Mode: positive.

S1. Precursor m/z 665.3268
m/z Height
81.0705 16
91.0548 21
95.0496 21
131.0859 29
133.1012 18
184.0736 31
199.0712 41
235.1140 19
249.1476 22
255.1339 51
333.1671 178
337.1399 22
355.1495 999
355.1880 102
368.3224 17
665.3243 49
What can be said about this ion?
Not annotated. Retention 554 s.

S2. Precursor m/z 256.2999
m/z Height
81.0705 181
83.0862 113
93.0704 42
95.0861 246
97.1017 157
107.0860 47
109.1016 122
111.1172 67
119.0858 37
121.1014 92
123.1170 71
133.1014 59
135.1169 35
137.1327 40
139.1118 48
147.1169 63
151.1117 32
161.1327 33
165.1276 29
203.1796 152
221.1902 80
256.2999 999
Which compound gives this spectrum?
Best ion formula, uncertain: C17H38N+. The call may need more than this one scan. Retention 608 s.

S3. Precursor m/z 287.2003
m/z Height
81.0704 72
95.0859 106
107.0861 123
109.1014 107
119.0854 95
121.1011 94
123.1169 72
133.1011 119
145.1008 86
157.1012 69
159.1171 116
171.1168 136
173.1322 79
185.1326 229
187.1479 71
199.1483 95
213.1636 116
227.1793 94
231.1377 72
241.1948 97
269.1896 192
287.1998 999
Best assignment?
Mass differences fit H2O to 269.1896, CH2O2 to 241.1948, C4H8 to 231.1377, C2H4O2 to 227.1793. Low-mass fragments fit 159.1171 C12H15+, 133.1011 C10H13+, 123.1169 C9H15+, 121.1011 C9H13+, 109.1014 C8H13+, 107.0861 C8H11+, 95.0859 C7H11+, 81.0704 C6H9+. Retention 644 s.

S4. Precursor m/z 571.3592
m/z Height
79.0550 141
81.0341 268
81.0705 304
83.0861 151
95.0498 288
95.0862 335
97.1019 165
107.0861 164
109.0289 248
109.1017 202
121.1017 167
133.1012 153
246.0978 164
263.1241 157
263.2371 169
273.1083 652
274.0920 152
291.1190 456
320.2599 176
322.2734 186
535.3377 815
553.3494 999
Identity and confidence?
Best ion formula, uncertain: C30H53NO7P+. The selected precursor is its M+1 isotope peak. Retention 610 s.

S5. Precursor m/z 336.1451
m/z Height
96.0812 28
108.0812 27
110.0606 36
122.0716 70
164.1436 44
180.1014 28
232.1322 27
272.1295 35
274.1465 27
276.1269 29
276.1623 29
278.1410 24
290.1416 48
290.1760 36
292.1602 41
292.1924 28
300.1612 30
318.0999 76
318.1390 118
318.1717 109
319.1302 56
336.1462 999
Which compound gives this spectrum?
Likely metal adduct ion. Confidence 0.53. Retention 38 s.

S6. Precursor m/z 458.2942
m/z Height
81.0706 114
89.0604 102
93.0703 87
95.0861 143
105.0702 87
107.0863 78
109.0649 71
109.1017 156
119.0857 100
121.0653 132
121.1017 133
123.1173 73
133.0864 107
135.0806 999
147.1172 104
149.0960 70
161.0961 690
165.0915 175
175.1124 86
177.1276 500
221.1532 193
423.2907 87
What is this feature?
Low-mass fragments fit 147.1172 C11H15+, 135.0806 C9H11O+, 133.0864 C6H13O3+, 123.1173 C9H15+, 121.1017 C9H13+, 121.0653 C8H9O+, 119.0857 C9H11+, 109.1017 C8H13+, 109.0649 C7H9O+, 107.0863 C8H11+, 105.0702 C8H9+, 95.0861 C7H11+, 93.0703 C7H9+, 89.0604 C4H9O2+, 81.0706 C6H9+. Retention 647 s.

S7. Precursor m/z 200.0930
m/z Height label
90.9771 384
95.0609 66 C5H7N2+
109.0402 198
118.0402 470 C6H4N3+ (C4H6N2 lost)
120.0559 114 C6H6N3+ (C4H4N2 lost)
122.0716 56 C6H8N3+ (C4H2N2 lost)
132.0559 201 C7H6N3+ (C3H4N2 lost)
133.0637 257 C7H7N3+•
136.0507 669
138.0665 43
150.0661 50
158.0710 49 C9H8N3+ (CH2N2 lost)
158.9639 91
158.9982 73
159.0666 755 C8H7N4+ (C2H3N lost)
160.0744 987 C8H8N4+•
173.0826 195 C9H9N4+ (HCN lost)
176.9925 51
177.0084 339
177.0776 40
183.0667 40 C10H7N4+ (NH3 lost)
200.0929 999 C10H10N5+ (precursor)
Which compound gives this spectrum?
Composition C10H10N5+; not identified further. This scan alone may not settle the call. Confidence 0.93. Retention 761 s.

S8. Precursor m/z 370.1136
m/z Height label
173.0962 188
271.0966 280
288.0883 226 C15H14NO5+ (CH6O4 lost)
289.1086 369
306.0991 476 C15H16NO6+ (CH2O2 + H2O lost)
306.1355 200
307.0874 295
307.1223 361
308.1149 198 C15H18NO6+ (CH2O3 lost)
317.0670 196 C16H13O7+ (2 H2O + NH3 lost)
317.1032 464
324.1095 303 C15H18NO7+ (CH2O2 lost)
325.1405 202
334.0930 466 C16H16NO7+ (2 H2O lost)
334.1305 298
335.0782 314 C16H15O8+ (H2O + NH3 lost)
335.1156 782
352.1040 878 C16H18NO8+ (H2O lost)
352.1406 483
353.0893 271 C16H17O9+ (NH3 lost)
353.1285 999
370.1123 283 C16H20NO9+ (precursor)
What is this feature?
Best ion formula, uncertain: C16H20NO9+. Confidence 0.52. Retention 130 s.

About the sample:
Source given for the study: environmental samples
Instrument: Q Exactive
Study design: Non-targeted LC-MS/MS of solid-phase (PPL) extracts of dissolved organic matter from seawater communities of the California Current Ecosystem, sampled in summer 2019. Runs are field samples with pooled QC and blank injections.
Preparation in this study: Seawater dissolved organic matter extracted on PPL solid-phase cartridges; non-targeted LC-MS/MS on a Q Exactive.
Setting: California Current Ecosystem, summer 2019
Extract: PPL solid-phase extraction
Material: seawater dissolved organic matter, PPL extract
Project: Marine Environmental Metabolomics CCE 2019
